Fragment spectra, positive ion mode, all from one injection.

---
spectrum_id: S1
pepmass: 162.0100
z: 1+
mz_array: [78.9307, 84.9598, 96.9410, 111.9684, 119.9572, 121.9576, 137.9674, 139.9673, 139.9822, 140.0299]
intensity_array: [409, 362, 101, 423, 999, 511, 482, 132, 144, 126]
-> Reads as inorganic or metal-containing ion. It comes off at 719 s.

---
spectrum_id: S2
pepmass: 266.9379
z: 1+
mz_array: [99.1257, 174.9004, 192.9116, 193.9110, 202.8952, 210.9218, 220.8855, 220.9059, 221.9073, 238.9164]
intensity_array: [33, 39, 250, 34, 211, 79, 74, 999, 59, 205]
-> Reads as inorganic or metal-containing ion. It comes off at 719 s.

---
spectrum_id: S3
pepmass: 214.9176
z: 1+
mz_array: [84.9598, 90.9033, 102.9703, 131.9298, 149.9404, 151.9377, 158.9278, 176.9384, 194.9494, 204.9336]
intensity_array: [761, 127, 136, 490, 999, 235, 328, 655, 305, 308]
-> Reads as inorganic or metal-containing ion. It comes off at 720 s.

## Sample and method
Sample origin: Homo sapiens
Instrument: Q Exactive
Study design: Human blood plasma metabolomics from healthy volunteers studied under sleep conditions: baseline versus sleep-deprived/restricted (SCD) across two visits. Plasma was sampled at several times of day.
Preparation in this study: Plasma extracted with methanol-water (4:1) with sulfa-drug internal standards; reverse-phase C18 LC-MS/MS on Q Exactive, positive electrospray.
Sampling clock time: 8:05
Material: blood plasma
Method: C18 positive mode Q Exactive
Time: Visit1
Extract: methanol-water (4:1)
Clinical group: healthy baseline
Project: ONR Primary - Human-Plasma
